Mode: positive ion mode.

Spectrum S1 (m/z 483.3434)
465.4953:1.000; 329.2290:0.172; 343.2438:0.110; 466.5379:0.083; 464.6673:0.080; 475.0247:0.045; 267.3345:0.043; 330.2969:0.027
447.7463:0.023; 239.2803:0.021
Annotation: Composition C29H48NaO4+; not identified further. This scan alone may not settle the call. Much of the strong signal is not assigned to this ion. tR 2867 s.

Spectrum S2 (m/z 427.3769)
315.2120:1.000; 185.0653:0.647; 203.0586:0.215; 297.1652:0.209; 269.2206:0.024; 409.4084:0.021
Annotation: Composition C26H51O4+; not identified further. This scan alone may not settle the call. Much of the strong signal is not assigned to this ion. tR 2873 s.

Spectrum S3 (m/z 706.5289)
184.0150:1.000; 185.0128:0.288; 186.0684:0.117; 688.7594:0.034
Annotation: Ranked ion formulas (unconfirmed): C38H78NO6P2+ 0.32. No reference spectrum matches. tR 2882 s.

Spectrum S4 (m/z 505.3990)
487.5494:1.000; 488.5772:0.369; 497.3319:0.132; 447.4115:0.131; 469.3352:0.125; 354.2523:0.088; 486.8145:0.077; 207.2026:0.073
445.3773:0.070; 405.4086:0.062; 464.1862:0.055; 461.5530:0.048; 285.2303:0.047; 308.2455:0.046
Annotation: Tentative composition C30H53N2O4+. This scan alone may not settle the call. Much of the strong signal is not assigned to this ion. tR 2883 s.

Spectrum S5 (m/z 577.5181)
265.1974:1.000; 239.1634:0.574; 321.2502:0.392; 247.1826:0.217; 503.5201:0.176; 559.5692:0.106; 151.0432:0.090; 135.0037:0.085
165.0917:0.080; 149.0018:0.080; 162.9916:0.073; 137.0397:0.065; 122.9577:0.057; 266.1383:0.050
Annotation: Tentative composition C37H69O4+. tR 2885 s.

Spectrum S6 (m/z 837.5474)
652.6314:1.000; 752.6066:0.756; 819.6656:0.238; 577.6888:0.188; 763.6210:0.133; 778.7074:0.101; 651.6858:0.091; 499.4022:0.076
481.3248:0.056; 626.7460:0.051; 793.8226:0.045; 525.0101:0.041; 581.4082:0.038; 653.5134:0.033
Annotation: Tentative composition C43H82O13P+. This ion alone may not settle the call. Much of the strong signal is not assigned to this ion. tR 2893 s.

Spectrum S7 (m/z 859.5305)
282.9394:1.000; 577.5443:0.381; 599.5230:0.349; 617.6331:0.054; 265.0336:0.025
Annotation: Tentative composition C43H81NaO13P+. This scan alone may not settle the call. Much of the strong signal is not assigned to this ion. tR 2894 s.

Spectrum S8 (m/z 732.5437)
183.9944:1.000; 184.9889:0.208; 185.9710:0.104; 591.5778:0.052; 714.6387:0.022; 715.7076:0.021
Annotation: Tentative composition C40H77NO8P+. The selected precursor is its M+2 isotope peak. Estimated probability 0.53. tR 2898 s.

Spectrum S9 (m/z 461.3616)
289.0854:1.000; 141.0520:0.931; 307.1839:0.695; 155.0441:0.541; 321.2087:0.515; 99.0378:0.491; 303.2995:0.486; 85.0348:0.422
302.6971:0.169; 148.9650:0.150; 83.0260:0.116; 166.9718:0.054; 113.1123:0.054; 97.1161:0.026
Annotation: Composition C29H49O4+; not identified further. This scan alone may not settle the call. Much of the strong signal is not assigned to this ion. tR 2899 s.

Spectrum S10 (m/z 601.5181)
95.0852:1.000 C7H11+; 313.2734:0.803 C19H37O3+; 93.0695:0.616 C7H9+; 109.1009:0.590 C8H13+; 121.1010:0.521 C9H13+; 107.0854:0.471 C8H11+; 135.1168:0.298 C10H15+; 91.0540:0.281 C7H7+
123.1165:0.252 C9H15+; 131.0853:0.189 C10H11+; 105.0695:0.183 C8H9+; 318.2409:0.180; 97.1007:0.173 C7H13+; 119.0856:0.156 C9H11+
Annotation: Tentative composition C39H69O4+. tR 2903 s.

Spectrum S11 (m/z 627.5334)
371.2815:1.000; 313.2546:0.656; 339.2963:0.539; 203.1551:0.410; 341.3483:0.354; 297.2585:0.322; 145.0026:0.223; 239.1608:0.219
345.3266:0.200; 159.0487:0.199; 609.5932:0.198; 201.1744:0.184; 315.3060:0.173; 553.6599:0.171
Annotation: Composition C41H71O4+; not identified further. This scan alone may not settle the call. Much of the strong signal is not assigned to this ion. tR 2908 s.

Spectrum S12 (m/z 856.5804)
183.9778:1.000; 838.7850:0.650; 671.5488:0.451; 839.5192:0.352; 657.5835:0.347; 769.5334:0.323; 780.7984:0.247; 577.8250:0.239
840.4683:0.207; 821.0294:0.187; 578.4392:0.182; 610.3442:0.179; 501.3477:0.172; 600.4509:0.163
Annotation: Tentative composition C43H85NO13P+. The selected precursor is its M+2 isotope peak. tR 2912 s.

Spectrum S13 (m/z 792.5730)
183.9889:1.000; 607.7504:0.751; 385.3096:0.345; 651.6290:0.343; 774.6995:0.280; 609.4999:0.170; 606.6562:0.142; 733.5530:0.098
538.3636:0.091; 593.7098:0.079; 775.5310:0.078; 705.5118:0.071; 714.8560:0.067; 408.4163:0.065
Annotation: Tentative composition C42H83NO10P+. tR 2915 s.

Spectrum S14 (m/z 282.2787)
282.2791:1.000 C18H36NO+ (precursor); 247.2421:0.367 C18H31+ (H2O + NH3 lost); 265.2525:0.312 C18H33O+ (NH3 lost); 97.1009:0.134 C7H13+; 135.1169:0.112 C10H15+; 114.0912:0.099 C6H12NO+; 149.1324:0.099 C11H17+; 111.1167:0.095 C8H15+
128.1070:0.085 C7H14NO+; 95.0852:0.077 C7H11+; 121.1011:0.073 C9H13+; 109.1010:0.069 C8H13+; 163.1482:0.068; 142.1226:0.062 C8H16NO+
Annotation: Tentatively the lipid FA 18:1 amide (C18H35NO, [M+H]+). Estimated probability 0.61. tR 2915 s.

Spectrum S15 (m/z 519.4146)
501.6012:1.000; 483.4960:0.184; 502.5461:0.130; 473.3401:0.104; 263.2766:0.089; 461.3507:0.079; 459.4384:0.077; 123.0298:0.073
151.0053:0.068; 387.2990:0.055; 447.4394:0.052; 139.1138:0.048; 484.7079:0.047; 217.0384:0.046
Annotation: Tentative composition C31H55N2O4+. This scan alone may not settle the call. Much of the strong signal is not assigned to this ion. tR 2924 s.

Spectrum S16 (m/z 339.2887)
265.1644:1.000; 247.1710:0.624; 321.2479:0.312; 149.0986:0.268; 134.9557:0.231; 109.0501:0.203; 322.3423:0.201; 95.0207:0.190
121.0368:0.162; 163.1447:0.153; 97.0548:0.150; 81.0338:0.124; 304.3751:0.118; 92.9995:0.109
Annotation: Composition C21H39O3+; not identified further. This scan alone may not settle the call. Much of the strong signal is not assigned to this ion. tR 2927 s.

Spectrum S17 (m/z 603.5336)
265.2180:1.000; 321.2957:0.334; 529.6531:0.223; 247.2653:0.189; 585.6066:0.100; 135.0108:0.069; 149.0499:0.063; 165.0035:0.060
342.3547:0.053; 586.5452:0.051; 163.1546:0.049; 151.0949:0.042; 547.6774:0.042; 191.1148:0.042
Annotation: Tentative composition C39H71O4+. tR 2930 s.

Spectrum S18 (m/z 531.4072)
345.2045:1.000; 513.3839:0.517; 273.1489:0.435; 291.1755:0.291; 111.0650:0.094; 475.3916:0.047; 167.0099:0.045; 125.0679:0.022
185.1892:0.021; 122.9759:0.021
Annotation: Tentative composition C30H59O5S+. This scan alone may not settle the call. Much of the strong signal is not assigned to this ion. tR 2938 s.

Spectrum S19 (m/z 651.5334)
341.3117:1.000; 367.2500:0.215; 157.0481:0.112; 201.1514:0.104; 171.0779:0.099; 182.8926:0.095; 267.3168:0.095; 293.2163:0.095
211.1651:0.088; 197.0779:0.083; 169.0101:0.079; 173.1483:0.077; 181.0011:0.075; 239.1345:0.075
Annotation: Composition C43H71O4+; not identified further. This scan alone may not settle the call. Much of the strong signal is not assigned to this ion. tR 2941 s.

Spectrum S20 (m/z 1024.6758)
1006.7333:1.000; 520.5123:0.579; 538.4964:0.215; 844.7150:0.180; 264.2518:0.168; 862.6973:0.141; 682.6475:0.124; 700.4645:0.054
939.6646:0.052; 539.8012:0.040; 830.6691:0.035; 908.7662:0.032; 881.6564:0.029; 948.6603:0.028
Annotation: Tentative composition C52H98NO18+. Much of the strong signal is not assigned to this ion. tR 2943 s.

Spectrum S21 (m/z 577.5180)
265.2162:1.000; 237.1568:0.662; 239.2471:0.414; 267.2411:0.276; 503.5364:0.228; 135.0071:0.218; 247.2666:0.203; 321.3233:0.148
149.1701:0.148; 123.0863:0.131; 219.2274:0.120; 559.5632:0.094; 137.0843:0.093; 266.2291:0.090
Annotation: Tentative composition C37H69O4+. Much of the strong signal is not assigned to this ion. tR 2947 s.

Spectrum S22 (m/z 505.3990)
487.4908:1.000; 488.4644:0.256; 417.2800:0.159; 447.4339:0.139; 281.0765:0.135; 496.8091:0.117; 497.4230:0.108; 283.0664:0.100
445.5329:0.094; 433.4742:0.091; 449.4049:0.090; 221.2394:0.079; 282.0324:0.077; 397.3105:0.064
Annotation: Likely siloxane background ion. This scan alone may not settle the call. Estimated probability 0.93. tR 2948 s.

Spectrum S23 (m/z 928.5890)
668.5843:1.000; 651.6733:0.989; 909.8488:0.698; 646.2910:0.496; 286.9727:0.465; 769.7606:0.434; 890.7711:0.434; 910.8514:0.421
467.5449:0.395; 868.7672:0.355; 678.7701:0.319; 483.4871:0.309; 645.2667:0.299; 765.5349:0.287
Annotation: Tentative composition C49H87NO13P+. tR 2949 s.

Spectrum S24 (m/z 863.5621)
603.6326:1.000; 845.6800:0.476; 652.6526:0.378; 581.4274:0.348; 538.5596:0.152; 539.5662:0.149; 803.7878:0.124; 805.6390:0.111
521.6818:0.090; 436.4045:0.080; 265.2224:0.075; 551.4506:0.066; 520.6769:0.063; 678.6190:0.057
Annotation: Tentative composition C45H84O13P+. This scan alone may not settle the call. Much of the strong signal is not assigned to this ion. tR 2953 s.

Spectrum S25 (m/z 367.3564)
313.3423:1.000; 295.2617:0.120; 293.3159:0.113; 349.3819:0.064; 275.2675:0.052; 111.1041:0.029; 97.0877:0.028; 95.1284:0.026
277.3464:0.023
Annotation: Tentative composition C24H47O2+. Much of the strong signal is not assigned to this ion. tR 2957 s.

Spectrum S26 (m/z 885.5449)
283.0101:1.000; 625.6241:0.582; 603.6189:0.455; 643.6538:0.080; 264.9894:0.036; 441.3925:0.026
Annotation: Composition C45H83NaO13P+; not identified further. This scan alone may not settle the call. tR 2958 s.

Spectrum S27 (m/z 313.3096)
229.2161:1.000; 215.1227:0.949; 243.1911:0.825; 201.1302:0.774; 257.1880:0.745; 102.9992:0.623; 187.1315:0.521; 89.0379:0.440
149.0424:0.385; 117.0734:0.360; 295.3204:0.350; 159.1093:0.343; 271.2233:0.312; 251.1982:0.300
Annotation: Tentative composition C20H41O2+. Much of the strong signal is not assigned to this ion. tR 2960 s.

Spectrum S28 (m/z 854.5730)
183.9786:1.000; 836.9301:0.331; 767.5676:0.281; 795.8961:0.229; 655.7022:0.227; 544.4187:0.133 C30H58NO7+; 752.5837:0.133; 818.8072:0.119
837.6738:0.113; 794.8628:0.095; 568.8201:0.077; 377.3383:0.077; 787.7456:0.072; 628.5686:0.070 C41H74NO3+
Annotation: Tentative composition C43H85NO13P+. Estimated probability 0.58. tR 2962 s.

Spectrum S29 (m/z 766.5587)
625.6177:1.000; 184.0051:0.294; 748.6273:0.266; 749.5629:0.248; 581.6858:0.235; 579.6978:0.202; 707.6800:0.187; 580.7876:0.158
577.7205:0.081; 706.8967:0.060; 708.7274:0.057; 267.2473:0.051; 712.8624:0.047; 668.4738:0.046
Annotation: Tentative composition C40H81NO10P+. This scan alone may not settle the call. Much of the strong signal is not assigned to this ion. tR 2968 s.

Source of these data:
Species: Homo sapiens
Mass spectrometer: LTQ Orbitrap Velos
Study design: Human Calu-3 2B4 lung cells were mock-treated or infected with MERS-CoV variants (icMERS, RFP-reporter, and deletion mutants delta16, delta35, delta4b) and sampled over a time course. Lipid extracts were analysed to study the host lipidome response to infection.
Treatment: mock infection
Time: 24 hours
Method: lipidomics, positive mode
Material: Calu-3 2B4 cells
Study: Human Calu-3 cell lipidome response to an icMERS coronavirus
